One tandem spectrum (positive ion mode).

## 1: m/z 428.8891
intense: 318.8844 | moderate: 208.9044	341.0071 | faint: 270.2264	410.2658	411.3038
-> Ion formula probably C9H16Cl6O4P+. A better scan would help confirm this. Retention 4805 s.

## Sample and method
Species: Mus musculus
Acquired on: LTQ Orbitrap Velos
Method: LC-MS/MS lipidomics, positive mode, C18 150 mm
Extract: MPLEx chloroform/methanol, lipid phase
Material: brain cortex
Treatment: mock (PBS)
Strain: C57BL/6J
Time: 4 days
Title: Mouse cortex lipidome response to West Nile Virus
Keywords: omics, lipidomics, WNV
